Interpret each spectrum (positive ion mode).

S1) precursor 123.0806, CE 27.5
53.0394(3)[C4H5+ (loss of C4H6O)] 55.0186(1) 55.0551(9)[C4H7+ (loss of C4H4O)] 57.0706(2)[C4H9+ (loss of C4H2O)] 65.0393(2)[C5H5+ (loss of C3H6O)] 67.0550(39)[C5H7+ (loss of C3H4O)] 68.0502(2) 69.0342(2)[C4H5O+ (loss of C4H6)] 77.0392(2)[C6H5+ (loss of C2H6O)] 78.0344(1) 79.0548(11)[C6H7+ (loss of C2H4O)] 80.0501(21) 81.0342(1) 81.0705(42)[C6H9+ (loss of C2H2O)] 82.0738(1) 91.0548(2)[C7H7+ (loss of CH4O)] 93.0704(7)[C7H9+ (loss of CH2O)] 95.0496(24)[C6H7O+ (loss of C2H4)] 95.0860(26)[C7H11+ (loss of CO)] 96.0448(12) 100.0248(2) 101.0086(6) 103.0545(1) 105.0337(1) 105.0451(2) 105.0702(8)[C8H9+ (loss of H2O)] 106.0290(1) 106.0734(2) 107.0495(1) 108.0572(11)[C7H8O+•] 108.0765(3) 111.0556(2) 112.0396(10) 118.0350(1) 119.0191(43) 123.0805(100)[precursor]
Identity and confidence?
Ion C8H11O+, likely [M+H]+ of C8H10O; structure open.

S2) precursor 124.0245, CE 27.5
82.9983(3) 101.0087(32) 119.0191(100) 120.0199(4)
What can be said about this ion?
Probably not a sample metabolite as such: magnesium adduct ion, MgC4H6NO2+.

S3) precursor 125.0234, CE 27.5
50.0159(4) 51.0238(12)[C4H3+ (loss of C2H2O3)] 53.0029(2) 53.0394(3) 55.0187(13)[C3H3O+ (loss of C3H2O2)] 55.0551(5) 56.0503(2) 65.0393(3) 69.0342(4)[C4H5O+ (loss of C2O2)] 69.0455(11) 70.0657(2) 79.0185(13)[C5H3O+ (loss of CH2O2)] 79.0549(4) 80.0501(10) 81.0340(2) 81.0705(5) 82.0659(2) 83.0497(7) 83.0609(4) 90.0345(3) 96.0687(3) 97.0288(100)[C5H5O2+ (loss of CO)] 98.0321(2) 98.9999(3) 102.0090(5) 107.0132(13) 107.0607(9) 107.0856(2) 108.0446(24) 110.0478(3) 113.0348(3) 113.0432(4) 119.0191(8) 120.0199(39) 121.0165(12) 125.0234(17)[precursor]
Annotation?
Ion formula probably C6H5O3+. This spectrum alone may not be enough to confirm it.
Possible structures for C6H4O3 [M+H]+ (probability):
  12% O=C1C=CC(O)=CC1=O (in silico)
  3% 2-methylidenepyran-3,4-dione, C=C1OC=CC(=O)C1=O
  85% not listed

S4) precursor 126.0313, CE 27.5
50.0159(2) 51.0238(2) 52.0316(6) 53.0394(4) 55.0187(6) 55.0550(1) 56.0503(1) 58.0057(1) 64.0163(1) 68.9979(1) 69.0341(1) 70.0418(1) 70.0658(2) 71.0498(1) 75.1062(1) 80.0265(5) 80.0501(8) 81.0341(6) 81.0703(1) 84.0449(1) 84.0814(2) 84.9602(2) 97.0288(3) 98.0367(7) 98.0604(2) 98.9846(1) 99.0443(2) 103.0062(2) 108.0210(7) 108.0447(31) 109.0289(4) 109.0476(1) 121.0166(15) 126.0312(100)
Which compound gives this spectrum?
Ion formula probably C2H9NO3P+.

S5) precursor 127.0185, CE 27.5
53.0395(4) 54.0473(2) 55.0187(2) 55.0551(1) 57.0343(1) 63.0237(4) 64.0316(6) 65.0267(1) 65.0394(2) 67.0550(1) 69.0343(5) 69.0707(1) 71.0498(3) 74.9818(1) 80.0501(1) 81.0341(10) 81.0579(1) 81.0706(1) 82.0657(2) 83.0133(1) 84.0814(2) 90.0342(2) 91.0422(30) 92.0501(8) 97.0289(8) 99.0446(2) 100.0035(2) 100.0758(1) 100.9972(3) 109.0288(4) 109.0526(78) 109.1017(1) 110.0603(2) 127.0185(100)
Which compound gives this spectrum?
Precursor loses HCl to 91.0422. Fragments with one fitting formula: 92.0501 C6H6N+.

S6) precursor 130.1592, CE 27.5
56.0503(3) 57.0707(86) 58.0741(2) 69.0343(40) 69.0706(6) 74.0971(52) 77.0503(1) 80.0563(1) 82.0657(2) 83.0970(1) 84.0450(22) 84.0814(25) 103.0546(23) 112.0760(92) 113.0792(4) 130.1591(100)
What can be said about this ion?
Composition C8H20N+; not identified further.

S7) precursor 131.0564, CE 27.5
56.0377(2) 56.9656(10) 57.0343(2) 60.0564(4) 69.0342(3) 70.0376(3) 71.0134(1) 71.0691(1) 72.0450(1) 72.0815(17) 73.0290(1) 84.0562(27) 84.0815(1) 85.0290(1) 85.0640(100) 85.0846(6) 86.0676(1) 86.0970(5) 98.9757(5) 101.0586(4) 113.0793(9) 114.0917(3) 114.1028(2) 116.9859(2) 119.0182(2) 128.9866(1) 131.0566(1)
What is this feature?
Ion formula probably C3H7N4O2+.

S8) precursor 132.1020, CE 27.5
55.0550(2) 60.0564(2) 61.0114(2) 69.0706(10)[C5H9+ (loss of CH5NO2)] 73.0656(2) 86.0970(100)[C5H12N+ (loss of CH2O2)] 87.0270(2) 87.1003(2) 98.9758(2) 101.0091(2) 104.0501(2) 119.0192(6) 132.1017(1)[precursor]
Best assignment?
Tentatively Leucine, CC(C)CC(N)C(=O)O or a related isomer (C6H13NO2, [M+H]+). Likely class: Carboxylic acids and derivatives.
Possible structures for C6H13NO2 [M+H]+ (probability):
  54% Leucine, CC(C)CC(N)C(=O)O
  9% Isoleucine, CCC(C)C(N)C(=O)O
  37% not listed

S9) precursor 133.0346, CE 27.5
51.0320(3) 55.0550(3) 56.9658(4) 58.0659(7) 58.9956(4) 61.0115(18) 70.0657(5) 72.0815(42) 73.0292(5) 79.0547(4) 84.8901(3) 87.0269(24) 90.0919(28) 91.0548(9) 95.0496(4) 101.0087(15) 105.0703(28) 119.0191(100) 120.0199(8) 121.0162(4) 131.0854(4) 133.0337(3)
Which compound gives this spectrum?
Precursor loses CH4O to 101.0087.

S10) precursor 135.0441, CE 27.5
53.0393(2) 63.0239(6)[C5H3+ (loss of C3H4O2)] 77.0393(4)[C6H5+ (loss of C2H2O2)] 79.0549(21)[C6H7+ (loss of C2O2)] 89.0391(100)[C7H5+ (loss of CH2O2)] 90.0426(2) 91.0548(2) 93.0702(3) 95.0497(13) 105.0451(5) 105.0703(1) 107.0495(42)[C7H7O+ (loss of CO)] 107.0860(4) 108.0534(1) 117.0338(31)[C8H5O+ (loss of H2O)] 135.0441(57)[precursor]
Best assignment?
Ion C8H7O2+, likely [M+H]+ of C8H6O2; structure open.

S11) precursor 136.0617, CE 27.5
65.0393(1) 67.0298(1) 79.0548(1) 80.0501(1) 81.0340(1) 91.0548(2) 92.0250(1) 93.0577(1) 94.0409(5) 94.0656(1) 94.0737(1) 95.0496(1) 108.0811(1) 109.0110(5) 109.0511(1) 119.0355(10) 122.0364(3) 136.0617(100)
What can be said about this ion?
Precursor loses NH3 to 119.0355. Fragments with one fitting formula: 119.0355 C5H3N4+, 109.0511 C4H5N4+, 95.0496 C6H7O+, 94.0656 C6H8N+, 91.0548 C7H7+, 81.0340 C5H5O+, 79.0548 C6H7+.

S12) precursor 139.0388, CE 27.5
56.9656(7) 65.0394(60)[C5H5+ (loss of C2H2O3)] 93.0340(31)[C6H5O+ (loss of CH2O2)] 95.0497(1) 98.9758(17) 111.0443(100)[C6H7O2+ (loss of CO)] 112.0475(3) 116.9861(15) 121.0399(1) 134.9964(8) 139.0390(7)[precursor]
Annotation?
Tentatively 3,4-Dihydroxybenzaldehyde, O=Cc1ccc(O)c(O)c1 (C7H6O3, [M+H]+).
Possible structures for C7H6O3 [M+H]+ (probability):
  57% 3,4-Dihydroxybenzaldehyde, O=Cc1ccc(O)c(O)c1
  6% 2,3-Dihydroxybenzaldehyde, O=Cc1cccc(O)c1O
  4% 2,5-Dihydroxybenzaldehyde, O=Cc1cc(O)ccc1O
  33% not listed

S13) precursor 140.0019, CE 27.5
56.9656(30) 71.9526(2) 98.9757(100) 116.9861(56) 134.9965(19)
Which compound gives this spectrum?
Likely inorganic or metal-containing ion.

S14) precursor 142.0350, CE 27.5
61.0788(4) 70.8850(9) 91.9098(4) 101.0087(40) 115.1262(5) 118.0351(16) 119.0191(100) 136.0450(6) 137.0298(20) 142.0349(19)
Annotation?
Probably not a sample metabolite as such: magnesium adduct ion, MgC4H8NO3+.

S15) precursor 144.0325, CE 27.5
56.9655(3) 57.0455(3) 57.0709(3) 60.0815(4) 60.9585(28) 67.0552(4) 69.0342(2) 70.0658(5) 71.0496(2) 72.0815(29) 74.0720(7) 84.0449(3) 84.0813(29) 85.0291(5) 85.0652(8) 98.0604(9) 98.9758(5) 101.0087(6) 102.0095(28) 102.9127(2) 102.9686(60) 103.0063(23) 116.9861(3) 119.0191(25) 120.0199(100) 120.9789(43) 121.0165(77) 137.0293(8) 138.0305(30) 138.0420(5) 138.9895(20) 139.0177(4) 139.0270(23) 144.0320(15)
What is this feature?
No annotation.

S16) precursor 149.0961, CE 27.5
55.0187(18)[C3H3O+ (loss of C7H10)] 55.0550(4) 65.0394(82)[C5H5+ (loss of C5H8O)] 67.0549(6)[C5H7+ (loss of C5H6O)] 69.0342(3) 77.0391(3) 78.0469(5) 79.0549(55)[C6H7+ (loss of C4H6O)] 89.0390(16)[C7H5+ (loss of C3H8O)] 91.0547(44)[C7H7+ (loss of C3H6O)] 93.0339(23)[C6H5O+ (loss of C4H8)] 93.0704(45)[C7H9+ (loss of C3H4O)] 95.0496(10)[C6H7O+ (loss of C4H6)] 103.0547(4)[C8H7+ (loss of C2H6O)] 105.0451(4) 105.0702(56)[C8H9+ (loss of C2H4O)] 106.0416(3) 107.0495(30)[C7H7O+ (loss of C3H6)] 107.0859(58)[C8H11+ (loss of C2H2O)] 111.0443(15) 116.0624(6) 116.0954(2) 117.0337(8) 119.0607(3) 119.0856(2) 121.0285(100) 121.0397(39) 121.0646(12)[C8H9O+ (loss of C2H4)] 121.1012(10)[C9H13+ (loss of CO)] 122.0320(5) 129.0696(4) 131.0856(34)[C10H11+ (loss of H2O)] 132.0885(2) 133.0647(4) 134.0363(3) 149.0960(82)[precursor]
Annotation?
Composition C10H13O+; not identified further.
